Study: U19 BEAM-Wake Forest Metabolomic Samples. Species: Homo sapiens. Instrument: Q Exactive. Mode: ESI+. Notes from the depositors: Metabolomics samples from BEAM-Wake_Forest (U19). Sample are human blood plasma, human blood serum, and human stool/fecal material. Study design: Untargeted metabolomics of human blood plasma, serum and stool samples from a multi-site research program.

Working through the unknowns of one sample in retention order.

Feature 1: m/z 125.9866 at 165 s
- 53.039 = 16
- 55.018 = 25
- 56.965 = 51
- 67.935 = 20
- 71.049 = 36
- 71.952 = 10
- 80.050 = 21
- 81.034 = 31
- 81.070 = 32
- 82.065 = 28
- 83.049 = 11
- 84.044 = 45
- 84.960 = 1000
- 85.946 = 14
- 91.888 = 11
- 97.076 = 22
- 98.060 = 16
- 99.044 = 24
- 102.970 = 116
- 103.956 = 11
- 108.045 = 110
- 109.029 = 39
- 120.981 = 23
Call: Probably not a sample metabolite as such: calcium adduct ion, CaC3H4NO2+.

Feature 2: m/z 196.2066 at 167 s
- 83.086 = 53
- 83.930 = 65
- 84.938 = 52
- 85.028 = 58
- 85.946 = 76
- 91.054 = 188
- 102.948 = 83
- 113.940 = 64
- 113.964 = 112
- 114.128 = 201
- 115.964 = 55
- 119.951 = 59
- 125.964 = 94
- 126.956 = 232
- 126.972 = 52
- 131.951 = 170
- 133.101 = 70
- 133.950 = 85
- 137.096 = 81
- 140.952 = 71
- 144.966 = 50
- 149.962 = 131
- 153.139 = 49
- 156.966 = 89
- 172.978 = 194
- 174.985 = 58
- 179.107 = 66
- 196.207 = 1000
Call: Ion formula probably C13H26N+. This scan alone may not settle the call.

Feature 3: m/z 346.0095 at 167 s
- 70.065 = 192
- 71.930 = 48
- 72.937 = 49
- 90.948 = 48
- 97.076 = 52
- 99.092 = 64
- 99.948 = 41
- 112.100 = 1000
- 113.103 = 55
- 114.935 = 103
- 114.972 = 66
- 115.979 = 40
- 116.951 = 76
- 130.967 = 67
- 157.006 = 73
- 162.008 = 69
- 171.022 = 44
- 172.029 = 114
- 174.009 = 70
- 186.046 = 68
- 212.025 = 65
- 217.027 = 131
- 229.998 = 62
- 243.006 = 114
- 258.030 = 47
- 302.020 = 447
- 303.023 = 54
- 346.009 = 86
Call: Probably not a sample metabolite as such: iron adduct ion, FeC10H14N2O8+. This scan alone may not settle the call.

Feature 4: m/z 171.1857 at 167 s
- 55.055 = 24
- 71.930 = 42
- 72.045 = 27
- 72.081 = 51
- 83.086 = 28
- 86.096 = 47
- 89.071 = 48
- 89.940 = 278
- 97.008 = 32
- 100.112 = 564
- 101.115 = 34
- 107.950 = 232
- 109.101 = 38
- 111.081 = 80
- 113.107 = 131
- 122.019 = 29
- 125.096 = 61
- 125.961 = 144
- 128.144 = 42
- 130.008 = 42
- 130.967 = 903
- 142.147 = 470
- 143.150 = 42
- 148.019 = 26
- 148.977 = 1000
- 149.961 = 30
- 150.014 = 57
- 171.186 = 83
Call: The ion is C10H23N2+. This scan alone may not settle the call. Some main peaks are unassigned, so the spectrum may be mixed.

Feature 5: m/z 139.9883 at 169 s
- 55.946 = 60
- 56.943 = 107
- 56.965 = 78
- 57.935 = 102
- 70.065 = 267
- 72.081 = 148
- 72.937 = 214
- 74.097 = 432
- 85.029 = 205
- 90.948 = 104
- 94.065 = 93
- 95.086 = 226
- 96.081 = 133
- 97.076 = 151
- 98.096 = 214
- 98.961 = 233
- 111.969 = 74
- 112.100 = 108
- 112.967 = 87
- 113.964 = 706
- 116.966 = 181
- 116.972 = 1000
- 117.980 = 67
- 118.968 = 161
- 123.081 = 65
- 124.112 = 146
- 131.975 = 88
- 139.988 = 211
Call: Reads as inorganic or metal-containing ion.

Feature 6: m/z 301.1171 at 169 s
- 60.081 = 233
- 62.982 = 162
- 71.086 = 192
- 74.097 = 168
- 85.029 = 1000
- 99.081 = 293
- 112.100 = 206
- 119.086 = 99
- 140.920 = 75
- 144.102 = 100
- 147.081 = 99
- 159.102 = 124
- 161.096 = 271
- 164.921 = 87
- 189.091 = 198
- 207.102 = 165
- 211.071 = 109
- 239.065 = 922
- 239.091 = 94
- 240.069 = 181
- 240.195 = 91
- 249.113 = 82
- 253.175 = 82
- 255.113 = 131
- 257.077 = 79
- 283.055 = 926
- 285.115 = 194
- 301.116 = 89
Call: Fragments with one fitting formula: 159.102 C8H15O3+, 144.102 C7H14NO2+, 119.086 C9H11+, 99.081 C6H11O+, 85.029 C4H5O2+, 74.097 C4H12N+, 71.086 C5H11+, 60.081 C3H10N+. Often a marker: 85.029 (the acylcarnitine marker); isomers are possible. Formula: undetermined. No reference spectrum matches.

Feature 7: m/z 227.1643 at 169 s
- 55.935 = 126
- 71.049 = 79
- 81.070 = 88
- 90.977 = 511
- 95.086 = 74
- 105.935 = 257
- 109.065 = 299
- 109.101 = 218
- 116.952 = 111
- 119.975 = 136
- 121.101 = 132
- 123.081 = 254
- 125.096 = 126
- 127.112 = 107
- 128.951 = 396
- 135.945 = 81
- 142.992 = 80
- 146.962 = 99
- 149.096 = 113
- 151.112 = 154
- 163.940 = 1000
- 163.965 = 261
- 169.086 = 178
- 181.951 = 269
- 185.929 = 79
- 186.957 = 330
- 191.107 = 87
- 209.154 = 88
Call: Ion formula probably C13H23O3+. Some main peaks are unassigned, so the spectrum may be mixed.

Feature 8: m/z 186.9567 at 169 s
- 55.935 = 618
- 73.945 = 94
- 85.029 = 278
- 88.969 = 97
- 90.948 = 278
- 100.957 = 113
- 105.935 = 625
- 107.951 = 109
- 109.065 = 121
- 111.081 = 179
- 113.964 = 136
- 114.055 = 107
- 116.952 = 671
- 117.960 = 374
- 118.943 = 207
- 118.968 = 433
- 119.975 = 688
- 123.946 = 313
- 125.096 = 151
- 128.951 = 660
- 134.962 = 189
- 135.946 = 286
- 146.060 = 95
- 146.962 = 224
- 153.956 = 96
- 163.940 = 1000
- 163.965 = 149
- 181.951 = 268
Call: Reads as inorganic or metal-containing ion.

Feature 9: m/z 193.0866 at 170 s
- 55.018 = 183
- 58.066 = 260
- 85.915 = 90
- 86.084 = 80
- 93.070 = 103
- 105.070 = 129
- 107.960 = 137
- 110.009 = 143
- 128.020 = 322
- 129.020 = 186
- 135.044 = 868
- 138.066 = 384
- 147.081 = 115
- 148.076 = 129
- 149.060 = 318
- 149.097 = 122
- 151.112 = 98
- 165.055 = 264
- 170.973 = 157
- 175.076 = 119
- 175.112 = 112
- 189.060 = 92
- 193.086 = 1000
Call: The ion is C11H13O3+. This scan alone may not settle the call.
Peak assignments: 193.086 C11H13O3+ precursor; 175.076 C11H11O2+ loss of H2O; 165.055 C9H9O3+ loss of C2H4; 149.097 C10H13O+ loss of CO2; 149.060 C9H9O2+ loss of C2H4O; 147.081 C10H11O+ loss of CH2O2; 135.044 C8H7O2+ loss of C3H6O; 105.070 C8H9+ loss of C3H4O3; 93.070 C7H9+; 55.018 C3H3O+

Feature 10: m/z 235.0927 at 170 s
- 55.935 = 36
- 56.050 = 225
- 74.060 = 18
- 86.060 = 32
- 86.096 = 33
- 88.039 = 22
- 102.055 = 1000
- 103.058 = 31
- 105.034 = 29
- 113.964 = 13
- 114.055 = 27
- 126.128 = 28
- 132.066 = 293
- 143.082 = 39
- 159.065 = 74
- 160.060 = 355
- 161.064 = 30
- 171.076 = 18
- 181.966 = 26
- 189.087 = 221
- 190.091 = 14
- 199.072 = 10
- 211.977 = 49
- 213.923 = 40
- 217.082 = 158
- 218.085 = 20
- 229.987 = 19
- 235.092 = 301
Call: Likely Ethylenediaminetriacetic acid, O=C(O)CNCCN(CC(=O)O)CC(=O)O (C8H14N2O6, [M+H]+).
Chance of each structure for C8H14N2O6 [M+H]+: Ethylenediaminetriacetic acid, O=C(O)CNCCN(CC(=O)O)CC(=O)O: 70%; none of these: 30%
Peak assignments: 235.092 C8H15N2O6+ precursor; 217.082 C8H13N2O5+ loss of H2O; 189.087 C7H13N2O4+ loss of CH2O2; 160.060 C6H10NO4+ (*CCN(CC(=O)O)CC(=O)O); 159.065 C7H11O4+ loss of CH4N2O2; 132.066 C5H10NO3+; 102.055 C4H8NO2+ (*CCNCC(=O)O); 56.050 C3H6N+

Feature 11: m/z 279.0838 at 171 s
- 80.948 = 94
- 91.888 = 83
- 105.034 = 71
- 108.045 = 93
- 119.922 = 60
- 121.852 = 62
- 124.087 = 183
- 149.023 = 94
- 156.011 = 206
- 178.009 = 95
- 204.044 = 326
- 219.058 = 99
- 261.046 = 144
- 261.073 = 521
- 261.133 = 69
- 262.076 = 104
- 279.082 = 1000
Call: Losses from the precursor: H2O to 261.073. Fragments with one fitting formula: 124.087 C6H10N3+, 108.045 C6H6NO+. Formula: undetermined. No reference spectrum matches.

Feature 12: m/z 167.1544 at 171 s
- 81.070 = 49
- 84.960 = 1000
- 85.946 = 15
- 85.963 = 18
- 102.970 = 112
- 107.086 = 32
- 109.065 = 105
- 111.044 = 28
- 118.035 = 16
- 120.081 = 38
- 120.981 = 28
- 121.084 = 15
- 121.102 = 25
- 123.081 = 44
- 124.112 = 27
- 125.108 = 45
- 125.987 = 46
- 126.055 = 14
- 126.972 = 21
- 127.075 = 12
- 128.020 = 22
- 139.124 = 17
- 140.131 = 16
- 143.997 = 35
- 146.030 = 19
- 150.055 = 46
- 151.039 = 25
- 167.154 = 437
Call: Ion formula probably C10H19N2+. This spectrum alone may not be enough to confirm it. Some main peaks are unassigned, so the spectrum may be mixed.

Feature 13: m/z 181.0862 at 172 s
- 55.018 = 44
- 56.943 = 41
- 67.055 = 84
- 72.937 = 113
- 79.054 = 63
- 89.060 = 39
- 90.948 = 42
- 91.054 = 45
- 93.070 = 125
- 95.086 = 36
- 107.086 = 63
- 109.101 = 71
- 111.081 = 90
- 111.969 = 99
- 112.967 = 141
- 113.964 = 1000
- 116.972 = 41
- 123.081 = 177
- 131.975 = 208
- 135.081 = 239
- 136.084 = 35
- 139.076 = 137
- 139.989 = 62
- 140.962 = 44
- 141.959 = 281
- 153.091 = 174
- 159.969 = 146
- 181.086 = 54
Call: Ion formula probably C10H13O3+. Some main peaks are unassigned, so the spectrum may be mixed.

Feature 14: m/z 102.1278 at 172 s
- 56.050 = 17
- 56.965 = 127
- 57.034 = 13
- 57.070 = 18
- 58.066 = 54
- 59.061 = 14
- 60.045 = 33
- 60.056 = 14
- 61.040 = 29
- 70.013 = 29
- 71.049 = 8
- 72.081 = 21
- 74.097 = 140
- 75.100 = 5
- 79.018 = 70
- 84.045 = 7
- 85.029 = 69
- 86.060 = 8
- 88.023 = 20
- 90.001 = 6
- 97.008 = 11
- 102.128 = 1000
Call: Ion C6H16N+, likely [M+H]+ of C6H15N; structure open.

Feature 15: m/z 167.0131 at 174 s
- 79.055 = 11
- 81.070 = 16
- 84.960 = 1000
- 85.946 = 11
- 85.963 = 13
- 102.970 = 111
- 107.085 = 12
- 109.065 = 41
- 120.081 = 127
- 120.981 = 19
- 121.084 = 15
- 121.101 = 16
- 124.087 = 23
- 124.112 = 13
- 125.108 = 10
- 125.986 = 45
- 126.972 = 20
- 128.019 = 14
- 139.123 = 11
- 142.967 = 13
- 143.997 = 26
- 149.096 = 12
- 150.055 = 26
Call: Probably not a sample metabolite as such: calcium adduct ion, CaC5H7N2O2+.

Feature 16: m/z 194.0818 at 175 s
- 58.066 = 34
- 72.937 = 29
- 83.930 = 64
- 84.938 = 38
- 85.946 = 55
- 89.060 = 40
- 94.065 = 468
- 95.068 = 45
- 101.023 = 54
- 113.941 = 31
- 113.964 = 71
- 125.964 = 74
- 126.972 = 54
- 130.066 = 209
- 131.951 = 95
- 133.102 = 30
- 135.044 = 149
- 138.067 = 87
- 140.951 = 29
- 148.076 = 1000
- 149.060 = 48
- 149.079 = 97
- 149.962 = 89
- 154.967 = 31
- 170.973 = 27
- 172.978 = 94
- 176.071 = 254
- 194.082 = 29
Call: Ion formula probably C10H12NO3+. This scan alone may not settle the call.
Peak assignments: 194.082 C10H12NO3+ precursor; 176.071 C10H10NO2+ loss of H2O; 149.060 C9H9O2+ loss of CH3NO; 148.076 C9H10NO+ loss of CH2O2; 135.044 C8H7O2+ loss of C2H5NO; 130.066 C9H8N+ loss of CH2O2 + H2O; 101.023 C4H5O3+ loss of C6H7N; 94.065 C6H8N+

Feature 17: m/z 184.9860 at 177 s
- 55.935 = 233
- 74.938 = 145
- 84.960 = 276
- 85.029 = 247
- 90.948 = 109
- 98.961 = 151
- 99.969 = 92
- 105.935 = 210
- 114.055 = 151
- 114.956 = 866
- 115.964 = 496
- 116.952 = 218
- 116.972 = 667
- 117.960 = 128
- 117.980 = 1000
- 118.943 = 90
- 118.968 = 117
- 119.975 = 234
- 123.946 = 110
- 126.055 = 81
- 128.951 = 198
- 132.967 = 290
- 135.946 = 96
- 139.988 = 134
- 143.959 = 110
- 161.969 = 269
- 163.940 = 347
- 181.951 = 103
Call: Reads as inorganic or metal-containing ion.

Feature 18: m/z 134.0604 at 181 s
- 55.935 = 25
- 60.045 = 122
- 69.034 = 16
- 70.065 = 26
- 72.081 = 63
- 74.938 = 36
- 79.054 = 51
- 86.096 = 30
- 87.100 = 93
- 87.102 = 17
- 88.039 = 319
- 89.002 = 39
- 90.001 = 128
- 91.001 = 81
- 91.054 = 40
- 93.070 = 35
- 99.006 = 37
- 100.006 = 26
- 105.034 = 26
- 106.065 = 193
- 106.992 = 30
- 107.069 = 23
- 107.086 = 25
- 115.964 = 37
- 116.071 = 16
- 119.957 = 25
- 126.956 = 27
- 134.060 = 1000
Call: Ion C8H8NO+, likely [M+H]+ of C8H7NO; structure open.

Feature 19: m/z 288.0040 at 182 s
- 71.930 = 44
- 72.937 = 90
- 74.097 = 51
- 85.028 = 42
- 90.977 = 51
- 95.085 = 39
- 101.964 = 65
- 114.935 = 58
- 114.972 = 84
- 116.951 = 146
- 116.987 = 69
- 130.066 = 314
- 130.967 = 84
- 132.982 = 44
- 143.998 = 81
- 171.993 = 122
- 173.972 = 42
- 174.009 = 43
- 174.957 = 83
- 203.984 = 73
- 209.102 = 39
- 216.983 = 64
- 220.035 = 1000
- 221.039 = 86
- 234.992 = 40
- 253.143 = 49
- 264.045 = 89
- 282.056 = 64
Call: Fragments with one fitting formula: 74.097 C4H12N+. Formula: undetermined. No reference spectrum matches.
